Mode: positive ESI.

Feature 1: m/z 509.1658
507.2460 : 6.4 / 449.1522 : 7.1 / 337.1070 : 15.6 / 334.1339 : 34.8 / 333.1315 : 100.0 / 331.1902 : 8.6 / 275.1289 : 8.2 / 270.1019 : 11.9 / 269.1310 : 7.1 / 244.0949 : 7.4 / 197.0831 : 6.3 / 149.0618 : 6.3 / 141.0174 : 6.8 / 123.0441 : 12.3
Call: Ion formula probably C22H30NaO12+. This scan alone may not settle the call. Retention 218 s.
Annotated peaks: 123.0441 C7H7O2+ | 141.0174 C4H6NaO4+ | 275.1289 C16H19O4+ | 331.1902 C18H28NaO4+ | 333.1315 C16H22NaO6+

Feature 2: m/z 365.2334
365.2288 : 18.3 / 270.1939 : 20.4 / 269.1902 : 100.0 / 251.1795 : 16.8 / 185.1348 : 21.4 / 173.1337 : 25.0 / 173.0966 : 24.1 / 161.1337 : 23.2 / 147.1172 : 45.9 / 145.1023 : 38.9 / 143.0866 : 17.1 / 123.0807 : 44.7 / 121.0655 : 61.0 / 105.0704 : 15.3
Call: By mass alone: 173.1337 C13H17+, 161.1337 C12H17+, 147.1172 C11H15+, 145.1023 C11H13+, 143.0866 C11H11+, 121.0655 C8H9O+, 105.0704 C8H9+. Retention 230 s.

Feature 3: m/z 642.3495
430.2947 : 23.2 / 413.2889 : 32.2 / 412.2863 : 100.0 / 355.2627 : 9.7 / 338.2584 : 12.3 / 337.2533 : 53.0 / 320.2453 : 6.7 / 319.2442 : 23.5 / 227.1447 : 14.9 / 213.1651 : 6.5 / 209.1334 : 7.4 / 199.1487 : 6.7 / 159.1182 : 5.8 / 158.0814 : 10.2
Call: Tentatively CC(CCC(=O)NCC(=O)O)C1CCC2C3C(O)CC4CC(OC5OC(C(=O)O)C(O)C(O)C5O)CCC4(C)C3CC(O)C12C or a related isomer (C32H51NO12, [M+H]+). Retention 230 s.
Annotated peaks: 158.0814 C7H12NO3+ | 159.1182 C12H15+ | 199.1487 C15H19+ | 209.1334 C16H17+ | 213.1651 C16H21+ | 227.1447 C16H19O+ | 319.2442 C24H31+ | 337.2533 C24H33O+ | 412.2863 C26H38NO3+
Chance of each structure for C32H51NO12 [M+H]+: CC(CCC(=O)NCC(=O)O)C1CCC2C3C(O)CC4CC(OC5OC(C(=O)O)C(O)C(O)C5O)CCC4(C)C3CC(O)C12C: 18% | CC(CCC(=O)NCC(=O)O)C1CCC2C3CCC4CC(OC5OC(C(=O)O)C(O)C(O)C5O)CC(O)C4(C)C3CC(O)C12C: 4% | CC(CCC(=O)NCC(=O)O)C1CCC2C3C(O)CC4CC(O)CCC4(C)C3CC(OC3OC(C(=O)O)C(O)C(O)C3O)C12C (in silico): 3% | other: 75%

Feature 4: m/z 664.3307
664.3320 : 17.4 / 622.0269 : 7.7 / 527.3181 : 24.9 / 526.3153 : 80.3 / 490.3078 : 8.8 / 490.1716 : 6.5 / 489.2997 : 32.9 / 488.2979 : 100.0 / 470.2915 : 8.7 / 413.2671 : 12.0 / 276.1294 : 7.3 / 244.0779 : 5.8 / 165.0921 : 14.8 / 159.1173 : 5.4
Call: Likely formula C32H51NO12 ([M+Na]+, ion C32H51NNaO12+). Retention 231 s.
Annotated peaks: 159.1173 C12H15+ | 165.0921 C10H13O2+ | 244.0779 C17H10NO+ | 413.2671 C24H38NaO4+ | 490.1716 C22H29NNaO10+ | 526.3153 C29H45NNaO6+ | 664.3320 C32H51NNaO12+ (precursor)

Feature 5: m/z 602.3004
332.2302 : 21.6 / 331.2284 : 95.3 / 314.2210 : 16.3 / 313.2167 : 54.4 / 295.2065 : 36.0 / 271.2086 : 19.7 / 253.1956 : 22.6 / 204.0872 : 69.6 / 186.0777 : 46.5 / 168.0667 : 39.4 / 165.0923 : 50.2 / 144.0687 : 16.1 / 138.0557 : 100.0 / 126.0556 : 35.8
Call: By mass alone: 168.0667 C8H10NO3+, 138.0557 C7H8NO2+, 126.0556 C6H8NO2+. Retention 232 s.

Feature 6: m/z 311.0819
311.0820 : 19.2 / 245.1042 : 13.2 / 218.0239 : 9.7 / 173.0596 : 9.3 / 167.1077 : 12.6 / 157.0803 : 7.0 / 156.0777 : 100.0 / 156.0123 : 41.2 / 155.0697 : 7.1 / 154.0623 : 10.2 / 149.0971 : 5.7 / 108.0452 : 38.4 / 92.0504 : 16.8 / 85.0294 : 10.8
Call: [M+H]+ of C12H14N4O4S, probably Sulfadimethoxine, COc1cc(NS(=O)(=O)c2ccc(N)cc2)nc(OC)n1. Retention 233 s.
Annotated peaks: 85.0294 C4H5O2+ | 92.0504 C6H6N+ | 108.0452 C6H6NO+ | 149.0971 C10H13O+ | 154.0623 C6H8N3O2+ | 156.0123 C6H6NO2S+ | 156.0777 C6H10N3O2+ | 167.1077 C10H15O2+ | 218.0239 C6H8N3O4S+ (loss of C6H7N) | 245.1042 C12H13N4O2+ (loss of H2O2S) | 311.0820 C12H15N4O4S+ (precursor)
Chance of each structure for C12H14N4O4S [M+H]+: Sulfadimethoxine, COc1cc(NS(=O)(=O)c2ccc(N)cc2)nc(OC)n1: 78% | sulphamoprine, COc1cc(OC)nc(NS(=O)(=O)c2ccc(N)cc2)n1: 9% | Sulfadoxine, COc1ncnc(NS(=O)(=O)c2ccc(N)cc2)c1OC: 5% | other: 8%

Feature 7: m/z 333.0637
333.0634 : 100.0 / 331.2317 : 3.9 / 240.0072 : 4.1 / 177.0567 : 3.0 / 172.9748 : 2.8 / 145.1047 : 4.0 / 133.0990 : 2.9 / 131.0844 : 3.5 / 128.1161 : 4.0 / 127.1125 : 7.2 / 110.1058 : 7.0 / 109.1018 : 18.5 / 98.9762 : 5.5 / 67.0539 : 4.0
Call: Ion formula C12H14N4NaO4S+; adduct and structure open. Another ion of the same compound would help confirm this. Retention 234 s.

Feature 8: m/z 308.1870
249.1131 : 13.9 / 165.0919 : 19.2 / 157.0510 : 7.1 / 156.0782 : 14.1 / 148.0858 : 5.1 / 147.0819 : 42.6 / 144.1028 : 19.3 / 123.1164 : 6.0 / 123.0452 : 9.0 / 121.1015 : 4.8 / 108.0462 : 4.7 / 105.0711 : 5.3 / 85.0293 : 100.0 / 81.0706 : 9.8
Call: Tentatively the lipid CAR 10:4 (C17H25NO4, [M+H]+). Retention 237 s.
Annotated peaks: 81.0706 C6H9+ | 85.0293 C4H5O2+ | 105.0711 C8H9+ | 121.1015 C9H13+ | 123.0452 C7H7O2+ | 144.1028 C7H14NO2+ | 147.0819 C10H11O+ | 157.0510 C7H9O4+ | 165.0919 C10H13O2+ | 249.1131 C14H17O4+ (loss of C3H9N)

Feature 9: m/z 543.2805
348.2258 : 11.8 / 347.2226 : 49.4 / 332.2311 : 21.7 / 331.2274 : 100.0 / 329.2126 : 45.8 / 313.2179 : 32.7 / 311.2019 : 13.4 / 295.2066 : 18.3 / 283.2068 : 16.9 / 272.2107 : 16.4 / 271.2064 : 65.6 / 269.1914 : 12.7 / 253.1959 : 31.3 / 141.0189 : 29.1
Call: Likely formula C27H42O11 ([M+H]+, ion C27H43O11+). Retention 239 s.
Annotated peaks: 141.0189 C6H5O4+ | 253.1959 C19H25+ | 269.1914 C19H25O+ | 271.2064 C19H27O+ | 283.2068 C20H27O+ | 295.2066 C21H27O+ | 313.2179 C21H29O2+ | 329.2126 C21H29O3+ | 331.2274 C21H31O3+ | 347.2226 C21H31O4+
Chance of each structure for C27H42O11 [M+H]+: Cortolone-3-glucuronide, CC12CC(OC3OC(C(=O)O)C(O)C(O)C3O)CCC1CCC1C2C(=O)CC2(C)C1CCC2(O)C(O)CO: 27% | CC12CCC(O)CC1CCC1C2C(O)CC2(C)C1CCC2(O)C(=O)COC1OC(C(=O)O)C(O)C(O)C1O: 10% | CC12CCC(OC3OC(C(=O)O)C(O)C(O)C3O)CC1CCC1C2C(=O)CC2(C)C1CCC2(O)C(O)CO: 9% | CC12CCC(O)CC1CCC1C2C(=O)CC2(C)C1CCC2(OC(=O)C(O)C(O)C(O)C(O)CO)C(=O)CO: 5% | other: 49%

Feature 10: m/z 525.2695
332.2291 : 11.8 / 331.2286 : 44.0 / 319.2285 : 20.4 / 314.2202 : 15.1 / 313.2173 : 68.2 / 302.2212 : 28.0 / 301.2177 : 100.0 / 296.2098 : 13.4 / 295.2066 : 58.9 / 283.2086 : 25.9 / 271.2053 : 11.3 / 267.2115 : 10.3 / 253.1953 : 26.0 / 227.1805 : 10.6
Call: Likely formula C27H40O10 ([M+H]+, ion C27H41O10+). Retention 244 s.
Annotated peaks: 227.1805 C17H23+ | 253.1953 C19H25+ | 267.2115 C20H27+ | 283.2086 C20H27O+ | 295.2066 C21H27O+ | 301.2177 C20H29O2+ | 313.2173 C21H29O2+ | 319.2285 C20H31O3+ | 331.2286 C21H31O3+
Chance of each structure for C27H40O10 [M+H]+: CC12CC(=O)C3C(CCC4CC(O)CCC43C)C1CCC2C(=O)COC1OC(C(=O)O)C(O)C(O)C1O: 8% | CC12CC(=O)C3C(CCC4CC(OC5OC(C(=O)O)C(O)C(O)C5O)CCC43C)C1CCC2C(=O)CO: 7% | CC12CCC(=O)CC1CCC1C2CCC2(C)C1CCC2(O)C(=O)COC1OC(C(=O)O)C(O)C(O)C1O (in silico): 3% | other: 82%

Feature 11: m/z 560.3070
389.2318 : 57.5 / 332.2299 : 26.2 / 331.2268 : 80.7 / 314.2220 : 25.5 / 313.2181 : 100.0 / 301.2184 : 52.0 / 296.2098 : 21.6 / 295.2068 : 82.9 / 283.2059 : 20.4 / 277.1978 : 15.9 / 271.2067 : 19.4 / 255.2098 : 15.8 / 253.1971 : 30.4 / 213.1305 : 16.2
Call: Not annotated. Retention 244 s.

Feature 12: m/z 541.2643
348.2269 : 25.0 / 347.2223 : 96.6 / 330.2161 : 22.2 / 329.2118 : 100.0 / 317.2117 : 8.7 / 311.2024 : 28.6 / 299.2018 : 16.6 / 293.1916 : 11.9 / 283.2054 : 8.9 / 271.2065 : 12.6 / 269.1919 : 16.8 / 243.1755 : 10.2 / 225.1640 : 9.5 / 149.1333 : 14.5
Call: Tentatively CC12CCC(OC3OC(C(=O)O)C(O)C(O)C3O)CC1CCC1C2C(=O)CC2(C)C1CCC2(O)C(=O)CO or a related isomer (C27H40O11, [M+H]+). Retention 246 s.
Annotated peaks: 149.1333 C11H17+ | 225.1640 C17H21+ | 243.1755 C17H23O+ | 269.1919 C19H25O+ | 271.2065 C19H27O+ | 293.1916 C21H25O+ | 299.2018 C20H27O2+ | 311.2024 C21H27O2+ | 317.2117 C20H29O3+ | 329.2118 C21H29O3+ | 347.2223 C21H31O4+
Chance of each structure for C27H40O11 [M+H]+: CC12CCC(OC3OC(C(=O)O)C(O)C(O)C3O)CC1CCC1C2C(=O)CC2(C)C1CCC2(O)C(=O)CO: 33% | CC12CCC(O)CC1CCC1C2C(=O)CC2(C)C1CCC2(O)C(=O)COC1OC(C(=O)O)C(O)C(O)C1O: 23% | other: 44%

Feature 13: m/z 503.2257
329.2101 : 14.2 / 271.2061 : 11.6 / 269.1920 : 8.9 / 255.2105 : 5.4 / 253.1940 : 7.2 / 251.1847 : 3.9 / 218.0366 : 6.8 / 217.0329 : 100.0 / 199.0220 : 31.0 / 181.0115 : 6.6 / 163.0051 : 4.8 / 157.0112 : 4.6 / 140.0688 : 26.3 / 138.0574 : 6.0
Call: Likely formula C25H36O9 ([M+Na]+, ion C25H36NaO9+). This scan alone may not settle the call. Retention 247 s.
Annotated peaks: 157.0112 C4H6NaO5+ | 181.0115 C6H6NaO5+ | 199.0220 C6H8NaO6+ | 217.0329 C6H10NaO7+ | 269.1920 C19H25O+ | 329.2101 C19H30NaO3+
Chance of each structure for C25H36O9 [M+Na]+: 11-Oxo-androsterone glucuronide, CC12CC(=O)C3C(CCC4CC(OC5OC(C(=O)O)C(O)C(O)C5O)CCC43C)C1CCC2=O: 16% | other: 84%

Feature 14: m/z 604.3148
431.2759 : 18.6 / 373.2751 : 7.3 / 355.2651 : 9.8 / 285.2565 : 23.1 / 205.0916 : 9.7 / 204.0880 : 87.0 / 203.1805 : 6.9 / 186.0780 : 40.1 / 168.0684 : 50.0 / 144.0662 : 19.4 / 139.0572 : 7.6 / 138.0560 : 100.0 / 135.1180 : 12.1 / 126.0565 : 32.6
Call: By mass alone: 144.0662 C6H10NO3+, 138.0560 C7H8NO2+, 135.1180 C10H15+, 126.0565 C6H8NO2+. Retention 249 s.

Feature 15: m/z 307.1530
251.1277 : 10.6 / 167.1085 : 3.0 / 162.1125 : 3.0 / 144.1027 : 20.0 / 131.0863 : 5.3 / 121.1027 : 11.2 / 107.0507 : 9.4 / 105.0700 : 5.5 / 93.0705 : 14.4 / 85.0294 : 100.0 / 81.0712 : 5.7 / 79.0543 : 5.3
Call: By mass alone: 144.1027 C7H14NO2+, 131.0863 C10H11+, 105.0700 C8H9+, 93.0705 C7H9+, 85.0294 C4H5O2+, 79.0543 C6H7+. Retention 250 s.

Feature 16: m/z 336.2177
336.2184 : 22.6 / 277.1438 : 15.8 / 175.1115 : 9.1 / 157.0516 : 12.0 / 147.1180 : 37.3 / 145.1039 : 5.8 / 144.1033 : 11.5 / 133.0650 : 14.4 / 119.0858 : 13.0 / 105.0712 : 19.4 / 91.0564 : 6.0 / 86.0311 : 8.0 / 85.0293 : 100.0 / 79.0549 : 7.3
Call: Tentatively the lipid CAR 12:4 (C19H29NO4, [M+H]+). Retention 256 s.
Annotated peaks: 79.0549 C6H7+ | 85.0293 C4H5O2+ | 105.0712 C8H9+ | 119.0858 C9H11+ | 133.0650 C9H9O+ | 144.1033 C7H14NO2+ | 147.1180 C11H15+ | 277.1438 C16H21O4+ (loss of C3H9N) | 336.2184 C19H30NO4+ (precursor)

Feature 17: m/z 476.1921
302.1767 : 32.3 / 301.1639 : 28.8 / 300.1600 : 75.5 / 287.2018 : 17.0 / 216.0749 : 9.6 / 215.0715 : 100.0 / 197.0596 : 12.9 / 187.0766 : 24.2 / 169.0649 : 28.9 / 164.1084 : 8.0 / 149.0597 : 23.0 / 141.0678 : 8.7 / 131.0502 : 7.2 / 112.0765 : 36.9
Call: Ion formula probably C24H30NO9+. Retention 257 s.
Annotated peaks: 112.0765 C6H10NO+ | 131.0502 C9H7O+ | 149.0597 C9H9O2+ | 164.1084 C10H14NO+ | 169.0649 C12H9O+ | 187.0766 C12H11O2+ | 215.0715 C13H11O3+ | 287.2018 C19H27O2+ | 300.1600 C18H22NO3+ | 302.1767 C18H24NO3+

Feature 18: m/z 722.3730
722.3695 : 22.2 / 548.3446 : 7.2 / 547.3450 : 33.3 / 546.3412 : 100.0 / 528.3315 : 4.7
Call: Likely formula C35H57NO13 ([M+Na]+, ion C35H57NNaO13+). Another ion of the same compound would help confirm this. Retention 260 s.
Annotated peaks: 528.3315 C29H47NNaO6+ | 722.3695 C35H57NNaO13+ (precursor)

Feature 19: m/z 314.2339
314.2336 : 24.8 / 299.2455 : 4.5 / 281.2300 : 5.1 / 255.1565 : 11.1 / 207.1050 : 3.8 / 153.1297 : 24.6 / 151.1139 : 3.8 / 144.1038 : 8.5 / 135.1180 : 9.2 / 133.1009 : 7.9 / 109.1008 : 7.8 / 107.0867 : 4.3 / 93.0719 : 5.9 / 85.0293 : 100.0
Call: Ion formula C17H32NO4+; adduct and structure open. This scan alone may not settle the call. Retention 263 s.
Annotated peaks: 85.0293 C4H5O2+ | 107.0867 C8H11+ | 135.1180 C10H15+ | 314.2336 C17H32NO4+ (precursor)

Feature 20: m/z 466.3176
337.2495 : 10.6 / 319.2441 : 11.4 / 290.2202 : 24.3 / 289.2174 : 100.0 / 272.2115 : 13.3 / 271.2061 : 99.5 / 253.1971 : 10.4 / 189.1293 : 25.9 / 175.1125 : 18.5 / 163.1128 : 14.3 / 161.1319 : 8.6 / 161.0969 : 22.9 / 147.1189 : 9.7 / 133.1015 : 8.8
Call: Ion formula probably C26H44NO6+. Retention 264 s.
Annotated peaks: 133.1015 C10H13+ | 161.0969 C11H13O+ | 163.1128 C11H15O+ | 175.1125 C12H15O+ | 189.1293 C13H17O+ | 253.1971 C19H25+ | 271.2061 C19H27O+ | 289.2174 C19H29O2+ | 319.2441 C24H31+

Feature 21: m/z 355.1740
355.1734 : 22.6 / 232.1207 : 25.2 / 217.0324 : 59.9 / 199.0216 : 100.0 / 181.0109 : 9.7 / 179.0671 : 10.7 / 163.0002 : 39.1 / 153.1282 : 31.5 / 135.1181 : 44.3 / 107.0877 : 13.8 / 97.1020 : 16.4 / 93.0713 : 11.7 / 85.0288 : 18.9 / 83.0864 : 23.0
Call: Tentatively CC1CCC(C(C)C)C(OC2OC(C(=O)O)C(O)C(O)C2O)C1 or a related isomer (C16H28O7, [M+Na]+). Retention 271 s.
Annotated peaks: 83.0864 C6H11+ | 85.0288 C4H5O2+ | 93.0713 C7H9+ | 97.1020 C7H13+ | 135.1181 C10H15+ | 153.1282 C10H17O+ | 181.0109 C6H6NaO5+ | 199.0216 C6H8NaO6+ | 217.0324 C6H10NaO7+ | 355.1734 C16H28NaO7+ (precursor)
Chance of each structure for C16H28O7 [M+Na]+: CC1CCC(C(C)C)C(OC2OC(C(=O)O)C(O)C(O)C2O)C1: 55% | other: 45%

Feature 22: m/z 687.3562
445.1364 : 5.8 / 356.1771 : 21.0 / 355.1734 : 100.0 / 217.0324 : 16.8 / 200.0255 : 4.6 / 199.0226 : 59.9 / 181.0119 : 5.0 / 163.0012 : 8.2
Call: Ion formula probably C32H56NaO14+. Retention 271 s.
Annotated peaks: 163.0012 C6H4NaO4+ | 181.0119 C6H6NaO5+ | 199.0226 C6H8NaO6+ | 217.0324 C6H10NaO7+ | 355.1734 C16H28NaO7+ | 445.1364 C17H26NaO12+

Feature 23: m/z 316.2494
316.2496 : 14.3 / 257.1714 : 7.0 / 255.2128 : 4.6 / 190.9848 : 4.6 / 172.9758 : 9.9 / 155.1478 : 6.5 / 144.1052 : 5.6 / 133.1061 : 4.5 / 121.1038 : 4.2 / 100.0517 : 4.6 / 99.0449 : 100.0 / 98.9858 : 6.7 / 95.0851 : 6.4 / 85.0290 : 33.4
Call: Ion formula C17H34NO4+; adduct and structure open. Likely class: Fatty Acyls. This scan alone may not settle the call. Retention 288 s.
Annotated peaks: 85.0290 C4H5O2+ | 95.0851 C7H11+ | 99.0449 C5H7O2+ | 316.2496 C17H34NO4+ (precursor)

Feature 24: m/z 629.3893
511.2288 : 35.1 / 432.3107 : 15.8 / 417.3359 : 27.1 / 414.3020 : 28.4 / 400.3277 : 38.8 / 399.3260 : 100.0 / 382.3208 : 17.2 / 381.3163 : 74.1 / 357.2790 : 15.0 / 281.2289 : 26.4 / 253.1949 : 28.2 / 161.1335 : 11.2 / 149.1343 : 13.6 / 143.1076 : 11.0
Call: By mass alone: 161.1335 C12H17+, 143.1076 C8H15O2+. Retention 288 s.

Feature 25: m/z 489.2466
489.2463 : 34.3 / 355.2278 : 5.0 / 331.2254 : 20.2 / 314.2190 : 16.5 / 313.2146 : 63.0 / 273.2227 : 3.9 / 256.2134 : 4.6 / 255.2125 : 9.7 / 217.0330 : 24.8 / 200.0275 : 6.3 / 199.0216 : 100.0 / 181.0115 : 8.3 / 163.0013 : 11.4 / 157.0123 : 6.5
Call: [M+Na]+ of C25H38O8; probably Androsterone glucuronide, CC12CCC3C(CCC4CC(OC5OC(C(=O)O)C(O)C(O)C5O)CCC43C)C1CCC2=O or a near isomer. Retention 289 s.
Annotated peaks: 157.0123 C4H6NaO5+ | 163.0013 C6H4NaO4+ | 181.0115 C6H6NaO5+ | 199.0216 C6H8NaO6+ | 217.0330 C6H10NaO7+ | 255.2125 C19H27+ | 313.2146 C19H30NaO2+ | 331.2254 C19H32NaO3+ | 489.2463 C25H38NaO8+ (precursor)
Chance of each structure for C25H38O8 [M+Na]+: Androsterone glucuronide, CC12CCC3C(CCC4CC(OC5OC(C(=O)O)C(O)C(O)C5O)CCC43C)C1CCC2=O: 88% | 5alpha-dihydrotestosterone 17-O-(beta-glucuronate), CC12CCC(=O)CC1CCC1C2CCC2(C)C(OC3OC(C(=O)O)C(O)C(O)C3O)CCC12: 5% | other: 7%

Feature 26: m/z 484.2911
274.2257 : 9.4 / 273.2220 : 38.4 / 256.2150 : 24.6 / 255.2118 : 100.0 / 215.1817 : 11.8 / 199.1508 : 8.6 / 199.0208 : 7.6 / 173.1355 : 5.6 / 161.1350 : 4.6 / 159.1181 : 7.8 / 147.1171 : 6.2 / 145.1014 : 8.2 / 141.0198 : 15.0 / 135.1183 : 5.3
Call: [M+NH4]+ of C25H38O8; probably Androsterone glucuronide, CC12CCC3C(CCC4CC(OC5OC(C(=O)O)C(O)C(O)C5O)CCC43C)C1CCC2=O or a near isomer. Retention 289 s.
Annotated peaks: 135.1183 C10H15+ | 141.0198 C6H5O4+ | 145.1014 C11H13+ | 147.1171 C11H15+ | 159.1181 C12H15+ | 215.1817 C16H23+ | 255.2118 C19H27+ | 273.2220 C19H29O+
Chance of each structure for C25H38O8 [M+NH4]+: Androsterone glucuronide, CC12CCC3C(CCC4CC(OC5OC(C(=O)O)C(O)C(O)C5O)CCC43C)C1CCC2=O: 75% | 5alpha-dihydrotestosterone 17-O-(beta-glucuronate), CC12CCC(=O)CC1CCC1C2CCC2(C)C(OC3OC(C(=O)O)C(O)C(O)C3O)CCC12: 5% | other: 20%

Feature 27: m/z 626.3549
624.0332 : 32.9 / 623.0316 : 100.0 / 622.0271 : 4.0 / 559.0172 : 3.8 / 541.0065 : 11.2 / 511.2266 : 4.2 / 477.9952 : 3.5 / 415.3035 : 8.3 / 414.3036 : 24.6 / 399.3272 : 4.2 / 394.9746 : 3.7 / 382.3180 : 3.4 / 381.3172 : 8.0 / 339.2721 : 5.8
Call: Likely formula C32H51NO11 ([M+H]+, ion C32H52NO11+). Some main peaks are unassigned, so the spectrum may be mixed. Retention 291 s.

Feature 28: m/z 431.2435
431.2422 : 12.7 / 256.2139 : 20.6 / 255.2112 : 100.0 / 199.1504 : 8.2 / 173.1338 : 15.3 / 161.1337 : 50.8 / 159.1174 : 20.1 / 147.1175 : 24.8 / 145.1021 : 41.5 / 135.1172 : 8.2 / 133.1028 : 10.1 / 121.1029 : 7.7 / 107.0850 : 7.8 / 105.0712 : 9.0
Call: [M+H-2H2O]+ of C25H38O8; probably Androsterone glucuronide, CC12CCC3C(CCC4CC(OC5OC(C(=O)O)C(O)C(O)C5O)CCC43C)C1CCC2=O or a near isomer. Retention 292 s.
Annotated peaks: 105.0712 C8H9+ | 121.1029 C9H13+ | 133.1028 C10H13+ | 135.1172 C10H15+ | 145.1021 C11H13+ | 147.1175 C11H15+ | 159.1174 C12H15+ | 161.1337 C12H17+ | 173.1338 C13H17+ | 255.2112 C19H27+ | 431.2422 C25H35O6+ (precursor)
Chance of each structure for C25H38O8 [M+H-2H2O]+: Androsterone glucuronide, CC12CCC3C(CCC4CC(OC5OC(C(=O)O)C(O)C(O)C5O)CCC43C)C1CCC2=O: 82% | 5alpha-dihydrotestosterone 17-O-(beta-glucuronate), CC12CCC(=O)CC1CCC1C2CCC2(C)C(OC3OC(C(=O)O)C(O)C(O)C3O)CCC12: 6% | other: 12%

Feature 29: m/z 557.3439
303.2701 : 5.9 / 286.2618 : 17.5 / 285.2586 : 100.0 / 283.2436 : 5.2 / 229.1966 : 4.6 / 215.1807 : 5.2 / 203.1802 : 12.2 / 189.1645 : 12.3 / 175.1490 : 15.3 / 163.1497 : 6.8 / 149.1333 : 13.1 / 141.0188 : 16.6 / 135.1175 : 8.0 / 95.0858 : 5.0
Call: Likely formula C28H45NO9 ([M+NH4]+, ion C28H49N2O9+). Likely class: Steroids and steroid derivatives. Retention 306 s.
Annotated peaks: 95.0858 C7H11+ | 135.1175 C10H15+ | 141.0188 C6H5O4+ | 149.1333 C11H17+ | 163.1497 C12H19+ | 175.1490 C13H19+ | 189.1645 C14H21+ | 203.1802 C15H23+ | 215.1807 C16H23+ | 229.1966 C17H25+ | 283.2436 C21H31+ | 285.2586 C21H33+ | 303.2701 C21H35O+
Chance of each structure for C28H45NO9 [M+NH4]+: CC(OC1OC(C(=O)O)C(O)C(O)C1O)C1CCC2C3CCC4CC(OC(N)=O)CCC4(C)C3CCC12C (in silico): 7% | CC(OC(N)=O)C1CCC2C3CCC4CC(OC5OC(C(=O)O)C(O)C(O)C5O)CCC4(C)C3CCC12C (in silico): 3% | other: 90%

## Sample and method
Species: Homo sapiens
Acquired on: maXis
This injection: clinical group: pregnant; treatment: after probiotic supplement; material: urine; method: C18 RP-UHPLC, positive, Bruker maXis Impact
Title: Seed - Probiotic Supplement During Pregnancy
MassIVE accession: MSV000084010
